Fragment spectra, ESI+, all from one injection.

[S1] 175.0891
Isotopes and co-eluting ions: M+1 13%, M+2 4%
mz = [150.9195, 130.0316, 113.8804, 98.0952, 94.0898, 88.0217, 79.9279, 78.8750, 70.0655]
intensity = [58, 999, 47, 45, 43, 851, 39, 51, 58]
assignment = ["", "C5H8NOS+ loss of C2H7N", "", "", "", "C3H6NS+ loss of C4H9NO", "", "", "C4H8N+"]
ID: Ion formula probably C7H15N2OS+. tR 21.3 min. CE 35.
Structure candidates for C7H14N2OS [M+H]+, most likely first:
  N,N-dimethylmorpholine-4-carbothioamide, CN(C)C(=S)N1CCOCC1: 0.22
  something else: 0.78

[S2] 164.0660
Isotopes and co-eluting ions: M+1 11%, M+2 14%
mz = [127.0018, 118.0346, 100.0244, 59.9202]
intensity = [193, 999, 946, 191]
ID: Reads as magnesium adduct ion (MgC6H10N3O+). A better scan would help confirm this. tR 21.3 min. CE 35.

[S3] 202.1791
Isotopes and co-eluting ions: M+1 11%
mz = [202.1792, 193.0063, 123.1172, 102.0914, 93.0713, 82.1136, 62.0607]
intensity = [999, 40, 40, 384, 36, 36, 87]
assignment = ["precursor", "", "C9H15+ loss of C2H9NO2", "C5H12NO+", "", "", "C2H8NO+"]
ID: [M+H]+ of C11H23NO2, probably 4-Hydroxy-1-(2-hydroxyethyl)-2,2,6,6-tetramethylpiperidine, CC1(C)CC(O)CC(C)(C)N1CCO. Class: Piperidines. tR 21.3 min. CE 35.
Structure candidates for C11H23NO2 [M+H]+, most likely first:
  4-Hydroxy-1-(2-hydroxyethyl)-2,2,6,6-tetramethylpiperidine, CC1(C)CC(O)CC(C)(C)N1CCO: 0.77
  1-(2-hydroxyethyl)-2,2,5,6-tetramethylpiperidin-4-ol, CC1C(O)CC(C)(C)N(CCO)C1C: 0.04
  1-(2-hydroxyethyl)-2,2,5,5-tetramethylpiperidin-4-ol, CC1(C)CN(CCO)C(C)(C)CC1O: 0.04
  something else: 0.15

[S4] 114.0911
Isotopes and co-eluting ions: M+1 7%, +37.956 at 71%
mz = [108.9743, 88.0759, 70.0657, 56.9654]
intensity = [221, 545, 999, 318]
assignment = ["", "C4H10NO+ loss of C2H2", "C4H8N+ loss of C2H4O", ""]
ID: The ion is C6H12NO+. tR 21.4 min. CE 35.
Structure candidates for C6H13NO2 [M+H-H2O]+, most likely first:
  4-(2-Hydroxyethyl)morpholine, OCCN1CCOCC1: 0.30
  something else: 0.70

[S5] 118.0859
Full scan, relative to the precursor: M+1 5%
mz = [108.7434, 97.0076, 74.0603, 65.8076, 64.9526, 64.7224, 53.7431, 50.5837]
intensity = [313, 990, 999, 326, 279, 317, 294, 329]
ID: The ion is C5H12NO2+. Much of the strong signal is not assigned to this ion. tR 21.4 min. CE 35.

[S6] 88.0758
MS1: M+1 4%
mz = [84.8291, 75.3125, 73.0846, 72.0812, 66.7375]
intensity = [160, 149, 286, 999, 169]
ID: The ion is C4H10NO+. tR 21.5 min. CE 35.

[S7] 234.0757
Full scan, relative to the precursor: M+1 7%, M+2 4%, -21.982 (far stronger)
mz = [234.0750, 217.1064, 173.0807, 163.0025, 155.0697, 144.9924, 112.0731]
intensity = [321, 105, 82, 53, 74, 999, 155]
assignment = ["precursor", "", "", "C3H8NaO4S+ loss of C4H9N", "", "C3H6NaO3S+ loss of C4H11NO", "C4H11NNaO+"]
ID: [M+Na]+ of C7H17NO4S; best candidate, uncertain: C[N+](C)(CCO)CCCS(=O)(=O)[O-]. Class: Organic sulfonic acids and derivatives. tR 21.5 min. CE 35.
Structure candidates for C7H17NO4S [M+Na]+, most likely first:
  C[N+](C)(CCO)CCCS(=O)(=O)[O-]: 0.59
  something else: 0.41

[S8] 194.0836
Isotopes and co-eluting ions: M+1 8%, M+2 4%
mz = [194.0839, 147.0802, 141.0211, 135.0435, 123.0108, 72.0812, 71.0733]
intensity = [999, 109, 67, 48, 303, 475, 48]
assignment = ["precursor", "", "", "", "C3H7O3S+ loss of C4H9N", "C4H10N+", ""]
ID: Ion formula probably C7H16NO3S+. tR 21.5 min. CE 35.

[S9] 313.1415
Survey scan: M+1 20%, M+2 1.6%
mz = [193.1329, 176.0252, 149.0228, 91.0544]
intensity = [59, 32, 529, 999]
assignment = ["", "", "C8H5O3+", "C7H7+"]
ID: Likely Benzyl butyl phthalate, CCCCOC(=O)c1ccccc1C(=O)OCc1ccccc1 or a close isomer (C19H20O4, [M+H]+). Class: Benzene and substituted derivatives. tR 21.5 min. CE 35.
Structure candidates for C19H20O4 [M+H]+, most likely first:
  Benzyl butyl phthalate, CCCCOC(=O)c1ccccc1C(=O)OCc1ccccc1: 0.86
  something else: 0.14

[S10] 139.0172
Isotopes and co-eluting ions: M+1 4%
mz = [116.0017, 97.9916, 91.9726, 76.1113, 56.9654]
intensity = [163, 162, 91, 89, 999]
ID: Reads as calcium adduct ion (CaC4H7N2O+). A better scan would help confirm this. tR 21.6 min. CE 35.

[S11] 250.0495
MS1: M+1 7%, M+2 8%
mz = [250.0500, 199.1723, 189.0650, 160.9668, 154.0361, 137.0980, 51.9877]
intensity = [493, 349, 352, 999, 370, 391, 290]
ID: The ion is C7H17KNO4S+. This ion alone may not settle the call. Much of the strong signal is not assigned to this ion. tR 21.6 min. CE 35.

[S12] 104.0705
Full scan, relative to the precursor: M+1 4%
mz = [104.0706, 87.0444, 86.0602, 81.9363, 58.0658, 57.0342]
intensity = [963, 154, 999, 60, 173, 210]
assignment = ["precursor", "C4H7O2+ loss of NH3", "C4H8NO+ loss of H2O", "", "C3H8N+ loss of CH2O2", "C3H5O+ loss of CH5NO"]
ID: [M+H]+ of C4H9NO2; best candidate, uncertain: 3-aminoisobutanoic acid, CC(CN)C(=O)O. tR 21.7 min. CE 35.
Structure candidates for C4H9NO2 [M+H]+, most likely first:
  3-aminoisobutanoic acid, CC(CN)C(=O)O: 0.62
  something else: 0.38

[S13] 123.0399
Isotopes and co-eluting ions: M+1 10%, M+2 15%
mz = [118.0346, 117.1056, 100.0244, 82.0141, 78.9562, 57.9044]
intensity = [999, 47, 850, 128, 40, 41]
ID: Reads as magnesium adduct ion (MgC4H7N2O+). tR 21.7 min. CE 35.

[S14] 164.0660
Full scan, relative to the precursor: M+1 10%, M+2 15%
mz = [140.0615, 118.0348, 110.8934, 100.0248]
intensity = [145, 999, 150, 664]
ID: Reads as magnesium adduct ion (MgC6H10N3O+). A better scan would help confirm this. tR 21.7 min. CE 35.

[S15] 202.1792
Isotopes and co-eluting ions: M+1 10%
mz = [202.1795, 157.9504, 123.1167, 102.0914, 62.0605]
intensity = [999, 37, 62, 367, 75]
assignment = ["precursor", "", "C9H15+ loss of C2H9NO2", "C5H12NO+", "C2H8NO+"]
ID: [M+H]+ of C11H23NO2, probably 4-Hydroxy-1-(2-hydroxyethyl)-2,2,6,6-tetramethylpiperidine, CC1(C)CC(O)CC(C)(C)N1CCO. Class: Piperidines. tR 21.7 min. CE 35.
Structure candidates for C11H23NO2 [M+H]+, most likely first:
  4-Hydroxy-1-(2-hydroxyethyl)-2,2,6,6-tetramethylpiperidine, CC1(C)CC(O)CC(C)(C)N1CCO: 0.78
  1-(2-hydroxyethyl)-2,2,5,6-tetramethylpiperidin-4-ol, CC1C(O)CC(C)(C)N(CCO)C1C: 0.04
  1-(2-hydroxyethyl)-2,2,5,5-tetramethylpiperidin-4-ol, CC1(C)CN(CCO)C(C)(C)CC1O: 0.04
  something else: 0.14

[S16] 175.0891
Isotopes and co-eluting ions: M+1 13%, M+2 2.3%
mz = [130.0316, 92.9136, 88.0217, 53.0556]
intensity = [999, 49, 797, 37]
assignment = ["C5H8NOS+ loss of C2H7N", "", "C3H6NS+ loss of C4H9NO", ""]
ID: [M+H]+ of C7H14N2OS; best candidate, uncertain: N,N-dimethylmorpholine-4-carbothioamide, CN(C)C(=S)N1CCOCC1. A better scan would help confirm this. tR 21.7 min. CE 35.
Structure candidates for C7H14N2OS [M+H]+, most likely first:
  N,N-dimethylmorpholine-4-carbothioamide, CN(C)C(=S)N1CCOCC1: 0.55
  something else: 0.45

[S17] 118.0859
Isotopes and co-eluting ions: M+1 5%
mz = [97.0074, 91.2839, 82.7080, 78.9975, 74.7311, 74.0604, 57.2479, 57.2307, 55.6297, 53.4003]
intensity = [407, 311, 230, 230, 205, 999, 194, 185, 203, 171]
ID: The ion is C5H12NO2+. Much of the strong signal is not assigned to this ion. tR 21.8 min. CE 35.

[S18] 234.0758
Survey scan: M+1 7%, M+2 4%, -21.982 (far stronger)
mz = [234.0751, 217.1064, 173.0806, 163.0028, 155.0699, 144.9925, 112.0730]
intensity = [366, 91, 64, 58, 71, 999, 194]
assignment = ["precursor", "", "", "C3H8NaO4S+ loss of C4H9N", "", "C3H6NaO3S+ loss of C4H11NO", "C4H11NNaO+"]
ID: [M+Na]+ of C7H17NO4S; best candidate, uncertain: C[N+](C)(CCO)CCCS(=O)(=O)[O-]. Class: Organic sulfonic acids and derivatives. tR 21.9 min. CE 35.
Structure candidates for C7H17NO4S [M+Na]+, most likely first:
  C[N+](C)(CCO)CCCS(=O)(=O)[O-]: 0.59
  something else: 0.41

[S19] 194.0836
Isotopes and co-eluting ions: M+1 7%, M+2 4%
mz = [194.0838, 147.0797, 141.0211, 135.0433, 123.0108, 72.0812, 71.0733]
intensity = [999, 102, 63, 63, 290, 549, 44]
assignment = ["precursor", "", "", "", "C3H7O3S+ loss of C4H9N", "C4H10N+", ""]
ID: Ion formula probably C7H16NO3S+. tR 21.9 min. CE 35.

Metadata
Source: Mus musculus
Instrument: Thermo Q Exactive Orbitrap
Preparation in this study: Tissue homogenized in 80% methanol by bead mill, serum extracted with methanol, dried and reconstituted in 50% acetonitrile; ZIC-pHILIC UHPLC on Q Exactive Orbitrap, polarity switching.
This injection: health: normal pregnancy (euglycemic); material: fetal brain; time: embryonic day 18; treatment: 13C-glucose infusion of dam for 3 hours; genotype: wild type dam
Title: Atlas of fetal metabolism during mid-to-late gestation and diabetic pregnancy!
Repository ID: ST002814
